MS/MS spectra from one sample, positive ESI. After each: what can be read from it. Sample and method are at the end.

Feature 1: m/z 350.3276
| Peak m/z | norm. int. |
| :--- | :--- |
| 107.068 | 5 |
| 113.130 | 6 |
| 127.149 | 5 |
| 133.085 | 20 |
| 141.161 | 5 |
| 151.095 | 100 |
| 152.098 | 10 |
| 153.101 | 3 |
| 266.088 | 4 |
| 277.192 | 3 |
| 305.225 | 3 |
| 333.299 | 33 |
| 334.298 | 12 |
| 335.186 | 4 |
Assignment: [M+NH4]+ of C19H40O4; a weak lead is 2-[2-(2-tridecoxyethoxy)ethoxy]ethanol, CCCCCCCCCCCCCOCCOCCOCCO or something close to it. Likely class: Organooxygen compounds. Observed at 410 s.
Ranked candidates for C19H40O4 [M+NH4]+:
2-[2-(2-tridecoxyethoxy)ethoxy]ethanol, CCCCCCCCCCCCCOCCOCCOCCO: 22%
not listed: 78%
Fragment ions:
113.130 = C8H17+
127.149 = C9H19+
151.095 = C6H15O4+
333.299 = C19H41O4+ (loss of NH3)

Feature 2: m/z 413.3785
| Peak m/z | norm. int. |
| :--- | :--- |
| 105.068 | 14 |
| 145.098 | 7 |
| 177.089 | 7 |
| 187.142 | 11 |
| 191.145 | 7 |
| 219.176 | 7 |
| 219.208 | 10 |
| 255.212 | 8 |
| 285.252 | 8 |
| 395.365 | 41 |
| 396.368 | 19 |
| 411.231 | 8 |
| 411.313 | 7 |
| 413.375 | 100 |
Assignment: Composition C29H49O+; not identified further. Observed at 412 s.

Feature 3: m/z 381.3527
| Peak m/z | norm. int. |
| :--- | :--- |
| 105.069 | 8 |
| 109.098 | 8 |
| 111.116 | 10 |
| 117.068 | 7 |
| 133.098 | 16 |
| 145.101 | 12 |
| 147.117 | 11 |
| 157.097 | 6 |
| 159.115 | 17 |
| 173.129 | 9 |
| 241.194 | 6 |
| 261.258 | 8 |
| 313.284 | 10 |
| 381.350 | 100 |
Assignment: Best ion formula, uncertain: C28H45+. A better scan would help confirm this. Observed at 413 s.
Fragment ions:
105.069 = C8H9+
111.116 = C8H15+
117.068 = C9H9+
145.101 = C11H13+
147.117 = C11H15+
159.115 = C12H15+
241.194 = C18H25+
261.258 = C19H33+
313.284 = C23H37+ (loss of C5H8)
381.350 = C28H45+ (precursor)

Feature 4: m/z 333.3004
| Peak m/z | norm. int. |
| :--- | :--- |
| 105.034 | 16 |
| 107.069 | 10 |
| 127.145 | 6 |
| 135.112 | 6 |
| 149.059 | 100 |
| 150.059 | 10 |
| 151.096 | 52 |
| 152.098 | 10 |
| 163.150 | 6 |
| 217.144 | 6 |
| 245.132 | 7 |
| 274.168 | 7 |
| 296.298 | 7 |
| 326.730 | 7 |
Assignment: Composition C19H41O4+; not identified further. A better scan would help confirm this. Observed at 415 s.

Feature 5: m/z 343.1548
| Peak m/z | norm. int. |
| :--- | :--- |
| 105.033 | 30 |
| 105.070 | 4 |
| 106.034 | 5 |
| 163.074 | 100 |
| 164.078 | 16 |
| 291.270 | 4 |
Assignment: Likely formula C20H22O5 ([M+H]+, ion C20H23O5+). A better scan would help confirm this. Observed at 418 s.
Ranked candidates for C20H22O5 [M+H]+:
Di(propylene glycol) dibenzoate, CC(COCC(C)OC(=O)c1ccccc1)OC(=O)c1ccccc1: 31%
2-(2-benzoyloxypropoxy)propyl benzoate, CC(COC(=O)c1ccccc1)OCC(C)OC(=O)c1ccccc1: 15%
3-(3-benzoyloxypropoxy)propyl benzoate, O=C(OCCCOCCCOC(=O)c1ccccc1)c1ccccc1: 7%
not listed: 47%
Fragment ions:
105.033 = C7H5O+
163.074 = C10H11O2+

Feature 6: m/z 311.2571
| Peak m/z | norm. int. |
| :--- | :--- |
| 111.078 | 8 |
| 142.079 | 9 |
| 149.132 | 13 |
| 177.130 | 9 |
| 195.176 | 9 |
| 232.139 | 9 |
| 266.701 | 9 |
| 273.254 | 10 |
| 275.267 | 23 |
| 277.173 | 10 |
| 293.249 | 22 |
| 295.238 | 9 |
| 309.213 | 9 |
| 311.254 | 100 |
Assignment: Best ion formula, uncertain: C19H35O3+. Observed at 418 s.

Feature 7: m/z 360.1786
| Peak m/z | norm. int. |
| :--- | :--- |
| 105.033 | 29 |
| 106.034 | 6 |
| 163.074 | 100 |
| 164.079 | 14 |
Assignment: Likely Di(propylene glycol) dibenzoate, CC(COCC(C)OC(=O)c1ccccc1)OC(=O)c1ccccc1 or a close isomer (C20H22O5, [M+NH4]+). Likely class: Benzene and substituted derivatives. Observed at 418 s.
Ranked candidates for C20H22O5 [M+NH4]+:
Di(propylene glycol) dibenzoate, CC(COCC(C)OC(=O)c1ccccc1)OC(=O)c1ccccc1: 33%
2-(2-benzoyloxypropoxy)propyl benzoate, CC(COC(=O)c1ccccc1)OCC(C)OC(=O)c1ccccc1: 14%
2-(1-benzoyloxypropan-2-yloxy)propyl benzoate, CC(COC(=O)c1ccccc1)OC(C)COC(=O)c1ccccc1: 6%
3-(3-benzoyloxypropoxy)propyl benzoate, O=C(OCCCOCCCOC(=O)c1ccccc1)c1ccccc1: 4%
not listed: 43%
Fragment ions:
105.033 = C7H5O+
163.074 = C10H11O2+

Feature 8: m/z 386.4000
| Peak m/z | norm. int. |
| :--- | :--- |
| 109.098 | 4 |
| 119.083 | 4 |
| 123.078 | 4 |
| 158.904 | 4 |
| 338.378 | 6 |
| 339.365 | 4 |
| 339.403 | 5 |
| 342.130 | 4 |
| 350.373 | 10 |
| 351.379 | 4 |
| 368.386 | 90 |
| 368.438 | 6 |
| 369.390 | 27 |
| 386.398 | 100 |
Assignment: Best ion formula, uncertain: C24H52NO2+. Observed at 427 s.
Fragment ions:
338.378 = C23H48N+ (loss of CH4O2)
350.373 = C24H48N+ (loss of 2 H2O)
368.386 = C24H50NO+ (loss of H2O)
386.398 = C24H52NO2+ (precursor)

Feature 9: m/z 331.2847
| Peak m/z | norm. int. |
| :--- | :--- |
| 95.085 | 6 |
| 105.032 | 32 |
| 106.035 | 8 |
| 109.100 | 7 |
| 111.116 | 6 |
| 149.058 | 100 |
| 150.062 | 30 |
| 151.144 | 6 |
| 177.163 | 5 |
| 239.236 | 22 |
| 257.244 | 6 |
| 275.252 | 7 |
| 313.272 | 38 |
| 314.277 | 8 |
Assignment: Composition C19H39O4+; not identified further. Some main peaks are unassigned, so the spectrum may be mixed. Observed at 433 s.

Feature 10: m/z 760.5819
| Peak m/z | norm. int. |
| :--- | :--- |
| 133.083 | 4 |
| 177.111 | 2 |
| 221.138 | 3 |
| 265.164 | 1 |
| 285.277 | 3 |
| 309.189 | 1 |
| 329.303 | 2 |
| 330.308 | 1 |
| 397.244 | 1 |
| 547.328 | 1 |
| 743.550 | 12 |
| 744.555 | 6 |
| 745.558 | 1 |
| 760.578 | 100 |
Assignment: Best ion formula, uncertain: C38H82NO13+. Observed at 433 s.
Ranked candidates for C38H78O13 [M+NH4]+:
CCCCCCCCCCCCCCOCCOCCOCCOCCOCCOCCOCCOCCOCCOCCOCCOCCO: 37%
not listed: 63%
Fragment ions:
177.111 = C8H17O4+
221.138 = C10H21O5+
265.164 = C12H25O6+
285.277 = C18H37O2+
309.189 = C14H29O7+
329.303 = C20H41O3+
547.328 = C24H51O13+
743.550 = C38H79O13+ (loss of NH3)
760.578 = C38H82NO13+ (precursor)

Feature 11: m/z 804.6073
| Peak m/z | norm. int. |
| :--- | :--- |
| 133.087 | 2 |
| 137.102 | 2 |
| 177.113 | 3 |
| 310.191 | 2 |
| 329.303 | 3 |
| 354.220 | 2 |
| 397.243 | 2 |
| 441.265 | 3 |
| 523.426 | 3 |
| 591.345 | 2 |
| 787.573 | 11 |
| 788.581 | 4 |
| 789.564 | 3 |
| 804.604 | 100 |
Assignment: Best ion formula, uncertain: C40H86NO14+. Likely class: Organooxygen compounds. A better scan would help confirm this. Observed at 433 s.
Fragment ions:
133.087 = C6H13O3+
177.113 = C8H17O4+
329.303 = C20H41O3+
354.220 = C26H28N+
397.243 = C18H37O9+
787.573 = C40H83O14+ (loss of NH3)
804.604 = C40H86NO14+ (precursor)

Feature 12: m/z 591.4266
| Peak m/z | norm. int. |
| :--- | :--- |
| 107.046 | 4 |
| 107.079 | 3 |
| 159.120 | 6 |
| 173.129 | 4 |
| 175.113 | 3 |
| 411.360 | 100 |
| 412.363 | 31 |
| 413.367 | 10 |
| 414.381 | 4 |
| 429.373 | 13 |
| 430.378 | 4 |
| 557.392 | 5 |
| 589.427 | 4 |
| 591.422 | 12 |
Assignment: [M+H]+ of C35H58O7; a weak lead is CCC(CCC(C)C1CCC2C3C(=O)C=C4CC(OC5OC(CO)C(O)C(O)C5O)CCC4(C)C3CCC12C)C(C)C or something close to it. Likely class: Steroids and steroid derivatives. Observed at 436 s.
Ranked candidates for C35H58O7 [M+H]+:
CCC(CCC(C)C1CCC2C3C(=O)C=C4CC(OC5OC(CO)C(O)C(O)C5O)CCC4(C)C3CCC12C)C(C)C: 55%
not listed: 45%
Fragment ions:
411.360 = C29H47O+
429.373 = C29H49O2+
591.422 = C35H59O7+ (precursor)

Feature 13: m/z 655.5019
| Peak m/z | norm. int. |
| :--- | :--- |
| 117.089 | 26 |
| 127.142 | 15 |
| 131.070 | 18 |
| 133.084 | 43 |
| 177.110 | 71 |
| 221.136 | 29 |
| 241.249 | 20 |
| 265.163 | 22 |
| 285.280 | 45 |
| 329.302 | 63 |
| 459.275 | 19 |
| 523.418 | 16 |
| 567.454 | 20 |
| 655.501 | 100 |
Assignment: Likely formula C34H70O11 ([M+H]+, ion C34H71O11+). Observed at 436 s.
Ranked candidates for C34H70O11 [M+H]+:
CCCCCCCCCCCCCCOCCOCCOCCOCCOCCOCCOCCOCCOCCOCCO: 38%
not listed: 62%
Fragment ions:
117.089 = C6H13O2+
131.070 = C6H11O3+
133.084 = C6H13O3+
177.110 = C8H17O4+
221.136 = C10H21O5+
241.249 = C16H33O+
265.163 = C12H25O6+
285.280 = C18H37O2+
329.302 = C20H41O3+
459.275 = C20H43O11+
523.418 = C28H59O8+
655.501 = C34H71O11+ (precursor)

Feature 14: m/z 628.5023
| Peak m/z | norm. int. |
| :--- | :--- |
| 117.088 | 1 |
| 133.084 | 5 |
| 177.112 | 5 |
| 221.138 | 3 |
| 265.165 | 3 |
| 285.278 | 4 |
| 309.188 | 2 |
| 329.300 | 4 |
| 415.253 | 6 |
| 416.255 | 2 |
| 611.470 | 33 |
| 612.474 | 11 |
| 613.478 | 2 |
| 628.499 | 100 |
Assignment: [M+NH4]+ of C32H66O10; a weak lead is CCCCCCCCCCCCCCOCCOCCOCCOCCOCCOCCOCCOCCOCCO or something close to it. Likely class: Organooxygen compounds. Observed at 437 s.
Ranked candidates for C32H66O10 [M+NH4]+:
CCCCCCCCCCCCCCOCCOCCOCCOCCOCCOCCOCCOCCOCCO: 51%
not listed: 49%
Fragment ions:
133.084 = C6H13O3+
177.112 = C8H17O4+
221.138 = C10H21O5+
265.165 = C12H25O6+
285.278 = C18H37O2+
309.188 = C14H29O7+
329.300 = C20H41O3+
415.253 = C18H39O10+
611.470 = C32H67O10+ (loss of NH3)
628.499 = C32H70NO10+ (precursor)

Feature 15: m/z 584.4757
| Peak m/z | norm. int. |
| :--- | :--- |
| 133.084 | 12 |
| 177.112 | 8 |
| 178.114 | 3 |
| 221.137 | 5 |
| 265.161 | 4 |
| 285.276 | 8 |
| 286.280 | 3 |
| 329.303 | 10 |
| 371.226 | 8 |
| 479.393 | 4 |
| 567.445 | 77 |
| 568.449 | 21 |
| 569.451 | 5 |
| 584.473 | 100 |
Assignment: [M+NH4]+ of C30H62O9; a weak lead is CCCCCCCCCCCCCCOCCOCCOCCOCCOCCOCCOCCOCCO or something close to it. Likely class: Organooxygen compounds. Observed at 438 s.
Ranked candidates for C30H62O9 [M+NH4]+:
CCCCCCCCCCCCCCOCCOCCOCCOCCOCCOCCOCCOCCO: 54%
not listed: 46%
Fragment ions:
133.084 = C6H13O3+
177.112 = C8H17O4+
221.137 = C10H21O5+
265.161 = C12H25O6+
285.276 = C18H37O2+
371.226 = C16H35O9+
479.393 = C26H55O7+
567.445 = C30H63O9+ (loss of NH3)
584.473 = C30H66NO9+ (precursor)

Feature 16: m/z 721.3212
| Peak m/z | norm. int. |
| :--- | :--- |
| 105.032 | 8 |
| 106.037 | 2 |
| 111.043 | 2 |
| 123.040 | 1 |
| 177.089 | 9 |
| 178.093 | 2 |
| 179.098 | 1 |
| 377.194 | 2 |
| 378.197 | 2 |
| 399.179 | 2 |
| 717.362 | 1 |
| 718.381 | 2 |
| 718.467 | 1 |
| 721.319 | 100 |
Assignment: Likely formula C38H50O12 ([M+Na]+, ion C38H50NaO12+). Observed at 438 s.
Fragment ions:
111.043 = C6H7O2+
123.040 = C5H8NaO2+
721.319 = C38H50NaO12+ (precursor)

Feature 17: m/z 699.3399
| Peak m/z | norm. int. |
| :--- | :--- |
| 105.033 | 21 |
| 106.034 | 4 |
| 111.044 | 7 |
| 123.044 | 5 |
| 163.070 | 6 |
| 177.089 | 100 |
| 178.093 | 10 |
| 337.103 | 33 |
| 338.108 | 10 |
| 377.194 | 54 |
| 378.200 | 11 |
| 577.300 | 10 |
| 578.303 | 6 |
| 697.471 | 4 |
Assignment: Likely formula C38H50O12 ([M+H]+, ion C38H51O12+). Another ion of the same compound would help confirm this. Observed at 439 s.
Fragment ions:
105.033 = C7H5O+
111.044 = C6H7O2+
123.044 = C7H7O2+
177.089 = C11H13O2+
377.194 = C21H29O6+
577.300 = C31H45O10+

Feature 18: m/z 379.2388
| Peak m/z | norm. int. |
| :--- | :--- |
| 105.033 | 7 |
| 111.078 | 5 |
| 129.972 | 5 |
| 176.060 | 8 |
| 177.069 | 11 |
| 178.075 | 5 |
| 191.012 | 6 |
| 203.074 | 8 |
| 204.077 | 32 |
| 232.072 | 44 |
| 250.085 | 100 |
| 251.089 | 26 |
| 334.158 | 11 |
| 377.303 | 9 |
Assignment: [M+NH4]+ of C24H27NO2; best candidate, uncertain: Octocrylene, CCCCC(CC)COC(=O)C(C#N)=C(c1ccccc1)c1ccccc1. Likely class: Benzene and substituted derivatives. Observed at 440 s.
Ranked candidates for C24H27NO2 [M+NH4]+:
Octocrylene, CCCCC(CC)COC(=O)C(C#N)=C(c1ccccc1)c1ccccc1: 52%
not listed: 48%
Fragment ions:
105.033 = C7H5O+
177.069 = C14H9+
204.077 = C15H10N+
250.085 = C16H12NO2+

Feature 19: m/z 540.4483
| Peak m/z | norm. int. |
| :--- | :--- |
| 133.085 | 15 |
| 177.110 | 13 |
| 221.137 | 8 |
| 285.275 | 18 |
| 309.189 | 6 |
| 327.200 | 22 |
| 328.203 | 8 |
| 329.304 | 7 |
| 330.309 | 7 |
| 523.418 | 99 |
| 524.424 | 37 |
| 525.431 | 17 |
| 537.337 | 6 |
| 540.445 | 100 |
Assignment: [M+NH4]+ of C28H58O8; a weak lead is CCCCCCCCCCCCCCOCCOCCOCCOCCOCCOCCOCCO or something close to it. Observed at 441 s.
Ranked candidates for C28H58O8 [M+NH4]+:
CCCCCCCCCCCCCCOCCOCCOCCOCCOCCOCCOCCO: 62%
not listed: 38%
Fragment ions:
285.275 = C18H37O2+
327.200 = C14H31O8+
523.418 = C28H59O8+ (loss of NH3)
540.445 = C28H62NO8+ (precursor)

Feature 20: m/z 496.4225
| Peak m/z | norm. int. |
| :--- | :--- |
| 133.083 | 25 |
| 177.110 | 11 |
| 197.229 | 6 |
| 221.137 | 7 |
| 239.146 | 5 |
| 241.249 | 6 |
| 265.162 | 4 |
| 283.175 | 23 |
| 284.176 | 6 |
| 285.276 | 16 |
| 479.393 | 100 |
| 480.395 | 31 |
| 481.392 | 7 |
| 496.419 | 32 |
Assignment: [M+NH4]+ of C26H54O7; a weak lead is 3,6,9,12,15,18-Hexaoxadotriacontan-1-ol, CCCCCCCCCCCCCCOCCOCCOCCOCCOCCOCCO or something close to it. Likely class: Organooxygen compounds. Observed at 442 s.
Ranked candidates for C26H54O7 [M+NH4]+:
3,6,9,12,15,18-Hexaoxadotriacontan-1-ol, CCCCCCCCCCCCCCOCCOCCOCCOCCOCCOCCO: 63%
not listed: 37%
Fragment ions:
239.146 = C10H23O6+
241.249 = C16H33O+
265.162 = C12H25O6+
283.175 = C12H27O7+
479.393 = C26H55O7+ (loss of NH3)
496.419 = C26H58NO7+ (precursor)

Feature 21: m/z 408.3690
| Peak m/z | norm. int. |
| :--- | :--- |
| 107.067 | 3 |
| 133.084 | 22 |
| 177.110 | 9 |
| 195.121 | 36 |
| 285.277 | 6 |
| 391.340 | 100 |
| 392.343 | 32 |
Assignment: [M+NH4]+ of C22H46O5; a weak lead is 2-[2-[2-(2-tetradecoxyethoxy)ethoxy]ethoxy]ethanol, CCCCCCCCCCCCCCOCCOCCOCCOCCO or something close to it. Likely class: Organooxygen compounds. Observed at 443 s.
Ranked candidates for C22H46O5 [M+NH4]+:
2-[2-[2-(2-tetradecoxyethoxy)ethoxy]ethoxy]ethanol, CCCCCCCCCCCCCCOCCOCCOCCOCCO: 60%
not listed: 40%
Fragment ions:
195.121 = C8H19O5+
391.340 = C22H47O5+ (loss of NH3)

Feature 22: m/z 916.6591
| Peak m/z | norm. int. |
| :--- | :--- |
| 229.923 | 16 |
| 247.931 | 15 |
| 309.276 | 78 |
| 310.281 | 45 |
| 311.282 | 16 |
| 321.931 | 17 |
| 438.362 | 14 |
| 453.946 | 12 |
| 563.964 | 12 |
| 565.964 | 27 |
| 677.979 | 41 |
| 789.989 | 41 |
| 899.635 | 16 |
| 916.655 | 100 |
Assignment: Best ion formula, uncertain: C50H95NO11P+. Another ion of the same compound would help confirm this. Observed at 456 s.

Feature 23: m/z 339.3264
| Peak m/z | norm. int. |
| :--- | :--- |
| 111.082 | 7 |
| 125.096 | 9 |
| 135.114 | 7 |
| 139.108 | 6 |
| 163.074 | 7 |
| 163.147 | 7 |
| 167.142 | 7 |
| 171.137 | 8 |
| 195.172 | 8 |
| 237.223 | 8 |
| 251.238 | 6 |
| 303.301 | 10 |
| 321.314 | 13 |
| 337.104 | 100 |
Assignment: Best ion formula, uncertain: C22H43O2+. Some main peaks are unassigned, so the spectrum may be mixed. Observed at 457 s.

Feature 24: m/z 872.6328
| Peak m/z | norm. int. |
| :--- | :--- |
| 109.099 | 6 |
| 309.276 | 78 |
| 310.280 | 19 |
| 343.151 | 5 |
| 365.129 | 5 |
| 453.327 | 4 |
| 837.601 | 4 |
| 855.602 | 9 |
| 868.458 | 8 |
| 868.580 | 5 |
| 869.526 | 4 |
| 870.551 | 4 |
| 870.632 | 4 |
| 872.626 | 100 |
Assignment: Likely formula C44H86O15 ([M+NH4]+, ion C44H90NO15+). A better scan would help confirm this. Observed at 457 s.
Ranked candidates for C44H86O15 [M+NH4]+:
CCCCCCCCC=CCCCCCCCC(=O)OCCOCCOCCOCCOCCOCCOCCOCCOCCOCCOCCOCCOCCO (in silico): 14%
not listed: 86%
Fragment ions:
109.099 = C8H13+
309.276 = C20H37O2+
343.151 = C20H23O5+
855.602 = C44H87O15+ (loss of NH3)
872.626 = C44H90NO15+ (precursor)

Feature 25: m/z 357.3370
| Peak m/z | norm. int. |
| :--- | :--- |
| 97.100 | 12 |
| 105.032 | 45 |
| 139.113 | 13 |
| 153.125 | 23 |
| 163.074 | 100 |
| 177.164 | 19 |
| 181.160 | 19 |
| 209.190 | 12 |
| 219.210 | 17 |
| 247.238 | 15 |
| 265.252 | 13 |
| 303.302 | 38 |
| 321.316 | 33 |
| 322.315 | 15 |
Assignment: Likely formula C22H44O3 ([M+H]+, ion C22H45O3+). Observed at 457 s.

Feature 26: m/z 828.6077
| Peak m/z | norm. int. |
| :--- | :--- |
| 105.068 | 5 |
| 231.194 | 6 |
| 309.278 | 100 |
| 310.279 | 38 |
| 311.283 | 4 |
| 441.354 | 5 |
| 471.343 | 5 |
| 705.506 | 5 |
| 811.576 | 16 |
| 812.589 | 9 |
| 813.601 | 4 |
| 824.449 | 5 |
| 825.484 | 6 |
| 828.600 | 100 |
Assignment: [M+NH4]+ of C42H82O14; a weak lead is CCCCCCCCC=CCCCCCCCC(=O)OCCOCCOCCOCCOCCOCCOCCOCCOCCOCCOCCOCCO or something close to it. A better scan would help confirm this. Observed at 457 s.
Ranked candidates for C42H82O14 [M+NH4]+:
CCCCCCCCC=CCCCCCCCC(=O)OCCOCCOCCOCCOCCOCCOCCOCCOCCOCCOCCOCCO: 51%
CCCCCCCCC=CCCCCCCCC(=O)C(O)COCCOCCOCCOCCOCCOCCOCCOCCOCCOCCOCCO: 4%
not listed: 45%
Fragment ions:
105.068 = C8H9+
231.194 = C13H27O3+
309.278 = C20H37O2+
811.576 = C42H83O14+ (loss of NH3)
828.600 = C42H86NO14+ (precursor)

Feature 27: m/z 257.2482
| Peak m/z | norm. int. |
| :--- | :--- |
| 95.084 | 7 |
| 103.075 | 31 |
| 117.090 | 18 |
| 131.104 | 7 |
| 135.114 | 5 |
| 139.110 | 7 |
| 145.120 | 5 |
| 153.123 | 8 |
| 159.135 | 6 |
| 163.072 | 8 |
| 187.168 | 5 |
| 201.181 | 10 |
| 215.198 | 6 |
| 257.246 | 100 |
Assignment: Likely formula C16H32O2 ([M+H]+, ion C16H33O2+). Likely class: Fatty Acyls. Observed at 458 s.
Ranked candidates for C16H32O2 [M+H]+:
Methyl pentadecanoate, CCCCCCCCCCCCCCC(=O)OC: 46%
not listed: 54%
Fragment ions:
95.084 = C7H11+
103.075 = C5H11O2+
117.090 = C6H13O2+
131.104 = C7H15O2+
135.114 = C10H15+
139.110 = C9H15O+
145.120 = C8H17O2+
159.135 = C9H19O2+ (loss of C7H14)
187.168 = C11H23O2+ (loss of C5H10)
215.198 = C13H27O2+ (loss of C3H6)
257.246 = C16H33O2+ (precursor)

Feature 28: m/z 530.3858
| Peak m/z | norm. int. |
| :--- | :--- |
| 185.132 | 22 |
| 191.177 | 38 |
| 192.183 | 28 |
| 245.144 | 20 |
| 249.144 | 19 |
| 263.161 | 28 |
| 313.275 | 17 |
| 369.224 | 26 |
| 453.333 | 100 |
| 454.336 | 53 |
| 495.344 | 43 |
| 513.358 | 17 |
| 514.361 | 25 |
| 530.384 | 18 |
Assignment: Best ion formula, uncertain: C32H52NO5+. Observed at 458 s.
Fragment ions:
185.132 = C14H17+
191.177 = C14H23+
263.161 = C16H23O3+
453.333 = C30H45O3+ (loss of C2H7NO2)
495.344 = C32H47O4+ (loss of H2O + NH3)
513.358 = C32H49O5+ (loss of NH3)
530.384 = C32H52NO5+ (precursor)

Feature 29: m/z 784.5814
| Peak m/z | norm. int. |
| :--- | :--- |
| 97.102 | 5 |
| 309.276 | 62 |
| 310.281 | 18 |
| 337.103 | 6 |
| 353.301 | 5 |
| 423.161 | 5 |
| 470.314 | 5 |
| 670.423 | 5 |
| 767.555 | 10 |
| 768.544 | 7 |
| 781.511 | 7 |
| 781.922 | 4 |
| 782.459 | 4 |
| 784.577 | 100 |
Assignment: Likely formula C40H78O13 ([M+NH4]+, ion C40H82NO13+). A better scan would help confirm this. Observed at 459 s.
Ranked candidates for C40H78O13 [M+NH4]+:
CCCCCCCCC=CCCCCCCCC(=O)OCCOCCOCCOCCOCCOCCOCCOCCOCCOCCOCCO (in silico): 15%
not listed: 85%
Fragment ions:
97.102 = C7H13+
309.276 = C20H37O2+
353.301 = C22H41O3+
767.555 = C40H79O13+ (loss of NH3)
768.544 = C39H78NO13+ (loss of CH4)
784.577 = C40H82NO13+ (precursor)

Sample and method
Species: Homo sapiens
MS platform: maXis
Study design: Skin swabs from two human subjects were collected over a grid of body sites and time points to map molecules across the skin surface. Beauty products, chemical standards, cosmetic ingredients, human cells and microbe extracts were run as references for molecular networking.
Material: skin swab
Data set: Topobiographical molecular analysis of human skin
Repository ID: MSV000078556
